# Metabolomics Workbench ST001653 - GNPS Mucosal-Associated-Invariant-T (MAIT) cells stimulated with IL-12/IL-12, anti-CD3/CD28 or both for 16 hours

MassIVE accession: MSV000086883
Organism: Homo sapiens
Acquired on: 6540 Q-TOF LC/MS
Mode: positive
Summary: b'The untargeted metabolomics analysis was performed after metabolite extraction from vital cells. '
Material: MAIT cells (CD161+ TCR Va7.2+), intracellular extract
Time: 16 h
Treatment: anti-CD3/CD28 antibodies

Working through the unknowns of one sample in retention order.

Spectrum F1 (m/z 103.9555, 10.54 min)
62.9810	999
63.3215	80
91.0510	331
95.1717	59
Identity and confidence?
Reads as inorganic or metal-containing ion. A better scan would help confirm this. (p = 0.77)

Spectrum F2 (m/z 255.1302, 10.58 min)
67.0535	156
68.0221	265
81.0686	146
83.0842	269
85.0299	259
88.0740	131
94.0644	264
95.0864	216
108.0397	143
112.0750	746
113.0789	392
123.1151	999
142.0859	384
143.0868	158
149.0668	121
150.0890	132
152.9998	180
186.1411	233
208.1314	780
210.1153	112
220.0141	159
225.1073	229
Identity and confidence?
Not annotated.

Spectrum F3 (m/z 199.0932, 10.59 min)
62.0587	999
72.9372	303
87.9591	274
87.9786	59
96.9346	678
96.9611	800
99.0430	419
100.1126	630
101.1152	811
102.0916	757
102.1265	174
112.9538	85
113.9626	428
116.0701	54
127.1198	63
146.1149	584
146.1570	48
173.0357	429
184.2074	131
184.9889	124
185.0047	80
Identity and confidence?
Losses from the precursor: H3PO4 to 101.1152.

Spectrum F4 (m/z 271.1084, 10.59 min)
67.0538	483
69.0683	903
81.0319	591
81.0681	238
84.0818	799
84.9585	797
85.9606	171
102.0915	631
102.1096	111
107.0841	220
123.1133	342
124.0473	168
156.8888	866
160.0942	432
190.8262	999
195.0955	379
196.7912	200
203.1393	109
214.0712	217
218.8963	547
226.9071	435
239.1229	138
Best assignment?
Unknown.

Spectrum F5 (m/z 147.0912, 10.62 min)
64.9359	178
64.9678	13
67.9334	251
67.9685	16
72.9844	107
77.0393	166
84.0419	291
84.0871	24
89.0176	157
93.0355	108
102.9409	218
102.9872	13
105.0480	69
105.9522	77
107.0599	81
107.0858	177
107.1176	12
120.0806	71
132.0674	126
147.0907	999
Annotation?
Best ion formula, uncertain: C9H11N2+. A better scan would help confirm this.

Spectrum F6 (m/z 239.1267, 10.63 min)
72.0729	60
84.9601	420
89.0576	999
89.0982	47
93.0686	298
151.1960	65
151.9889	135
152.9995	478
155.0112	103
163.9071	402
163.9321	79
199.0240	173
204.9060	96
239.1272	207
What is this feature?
Losses from the precursor: C6H10O4 to 93.0686.

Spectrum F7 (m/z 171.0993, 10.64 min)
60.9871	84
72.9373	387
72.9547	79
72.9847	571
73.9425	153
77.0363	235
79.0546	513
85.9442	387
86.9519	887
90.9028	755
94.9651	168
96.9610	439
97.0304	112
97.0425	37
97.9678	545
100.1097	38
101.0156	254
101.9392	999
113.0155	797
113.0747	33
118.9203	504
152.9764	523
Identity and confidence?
Best ion formula, uncertain: C7H16NaO3+. Some main peaks are unassigned, so the spectrum may be mixed.

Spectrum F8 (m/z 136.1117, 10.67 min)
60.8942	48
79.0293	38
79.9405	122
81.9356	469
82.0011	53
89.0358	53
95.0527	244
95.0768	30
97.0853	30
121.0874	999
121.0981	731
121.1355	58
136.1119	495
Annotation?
Best ion formula, uncertain: C9H14N+. Some main peaks are unassigned, so the spectrum may be mixed.

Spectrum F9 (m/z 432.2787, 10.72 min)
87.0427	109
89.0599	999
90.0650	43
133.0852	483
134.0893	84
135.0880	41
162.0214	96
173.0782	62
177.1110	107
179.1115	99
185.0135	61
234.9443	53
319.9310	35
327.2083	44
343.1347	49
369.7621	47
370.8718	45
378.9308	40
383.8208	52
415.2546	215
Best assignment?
Best ion formula, uncertain: C18H42NO10+. This ion alone may not settle the call. (p = 0.81).
Peak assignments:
- 89.0599 = C4H9O2+
- 133.0852 = C6H13O3+
- 177.1110 = C8H17O4+
- 415.2546 = C18H39O10+

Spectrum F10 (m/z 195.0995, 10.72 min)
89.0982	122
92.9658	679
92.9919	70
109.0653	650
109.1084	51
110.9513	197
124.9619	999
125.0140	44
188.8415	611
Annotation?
Best ion formula, uncertain: C9H16NaO3+. A better scan would help confirm this. Some main peaks are unassigned, so the spectrum may be mixed.

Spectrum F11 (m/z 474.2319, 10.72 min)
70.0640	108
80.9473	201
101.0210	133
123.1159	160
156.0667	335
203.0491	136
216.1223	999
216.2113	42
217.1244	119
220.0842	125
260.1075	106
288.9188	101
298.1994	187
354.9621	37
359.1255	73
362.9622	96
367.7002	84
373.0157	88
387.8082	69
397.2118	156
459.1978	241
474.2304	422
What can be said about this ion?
Losses from the precursor: C6H8O6 to 298.1994.

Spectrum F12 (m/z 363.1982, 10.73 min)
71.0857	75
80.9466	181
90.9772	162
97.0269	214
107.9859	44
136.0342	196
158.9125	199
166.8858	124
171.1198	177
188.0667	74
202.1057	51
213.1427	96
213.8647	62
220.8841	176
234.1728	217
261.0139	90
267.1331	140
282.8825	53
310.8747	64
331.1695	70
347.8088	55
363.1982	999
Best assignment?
Best ion formula, uncertain: C15H32NaO8+. This ion alone may not settle the call.

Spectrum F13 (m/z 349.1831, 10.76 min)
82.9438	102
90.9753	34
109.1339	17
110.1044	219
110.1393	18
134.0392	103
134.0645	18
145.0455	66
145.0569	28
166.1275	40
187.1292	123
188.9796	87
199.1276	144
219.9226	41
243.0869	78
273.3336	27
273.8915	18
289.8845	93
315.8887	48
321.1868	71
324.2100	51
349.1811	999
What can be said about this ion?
Losses from the precursor: CO to 321.1868, C6H10O5 to 187.1292.

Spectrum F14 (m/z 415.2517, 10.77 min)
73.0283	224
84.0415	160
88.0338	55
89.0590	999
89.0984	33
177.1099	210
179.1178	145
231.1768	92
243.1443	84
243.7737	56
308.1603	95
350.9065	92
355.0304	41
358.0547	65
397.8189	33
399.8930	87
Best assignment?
[M+H]+ of C18H38O10, probably Nonaethylene glycol, OCCOCCOCCOCCOCCOCCOCCOCCOCCO. A better scan would help confirm this. (p = 0.77).
Peak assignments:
- 73.0283 = C3H5O2+
- 89.0590 = C4H9O2+ (*CCOCCO)
Structure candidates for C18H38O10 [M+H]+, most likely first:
- 77% Nonaethylene glycol, OCCOCCOCCOCCOCCOCCOCCOCCOCCO
- 23% something else

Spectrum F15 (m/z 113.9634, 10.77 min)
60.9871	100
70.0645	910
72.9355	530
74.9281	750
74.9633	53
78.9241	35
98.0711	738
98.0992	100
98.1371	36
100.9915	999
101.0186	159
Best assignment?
Reads as inorganic or metal-containing ion. A better scan would help confirm this. (p = 0.72)

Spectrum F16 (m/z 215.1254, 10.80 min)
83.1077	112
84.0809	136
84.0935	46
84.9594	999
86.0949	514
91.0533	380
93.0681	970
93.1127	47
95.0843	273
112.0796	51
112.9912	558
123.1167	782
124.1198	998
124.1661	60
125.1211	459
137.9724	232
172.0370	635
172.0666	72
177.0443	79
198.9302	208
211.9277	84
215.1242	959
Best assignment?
Unknown.

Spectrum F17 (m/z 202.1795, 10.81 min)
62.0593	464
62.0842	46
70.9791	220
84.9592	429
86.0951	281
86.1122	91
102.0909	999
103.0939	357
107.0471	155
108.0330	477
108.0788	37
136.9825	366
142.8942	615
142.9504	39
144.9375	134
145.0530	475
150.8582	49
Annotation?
Ion C11H24NO2+, likely [M+H]+ of C11H23NO2; structure open. Some main peaks are unassigned, so the spectrum may be mixed.

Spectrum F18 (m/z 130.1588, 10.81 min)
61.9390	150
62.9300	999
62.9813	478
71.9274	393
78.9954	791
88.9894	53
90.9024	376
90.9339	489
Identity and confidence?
Best ion formula, uncertain: C8H20N+. Some main peaks are unassigned, so the spectrum may be mixed.

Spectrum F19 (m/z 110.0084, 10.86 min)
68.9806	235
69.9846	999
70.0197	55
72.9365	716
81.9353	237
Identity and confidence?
Reads as inorganic or metal-containing ion. A better scan would help confirm this. (p = 0.76)

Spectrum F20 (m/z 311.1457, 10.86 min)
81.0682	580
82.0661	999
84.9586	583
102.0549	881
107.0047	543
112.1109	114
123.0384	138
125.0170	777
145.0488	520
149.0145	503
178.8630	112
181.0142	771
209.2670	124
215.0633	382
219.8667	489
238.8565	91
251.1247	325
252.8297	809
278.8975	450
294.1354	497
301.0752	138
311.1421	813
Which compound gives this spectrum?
Losses from the precursor: C2H4O2 to 251.1247.

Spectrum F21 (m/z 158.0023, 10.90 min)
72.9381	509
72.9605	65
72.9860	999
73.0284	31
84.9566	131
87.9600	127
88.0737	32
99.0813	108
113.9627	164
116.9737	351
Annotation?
Reads as inorganic or metal-containing ion. (p = 0.80)

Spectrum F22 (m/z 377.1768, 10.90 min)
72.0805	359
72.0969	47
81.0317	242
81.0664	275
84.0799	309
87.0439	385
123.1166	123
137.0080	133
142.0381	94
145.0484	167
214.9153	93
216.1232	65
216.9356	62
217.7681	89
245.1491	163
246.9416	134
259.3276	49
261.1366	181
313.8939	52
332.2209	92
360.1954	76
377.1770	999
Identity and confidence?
Unassigned.
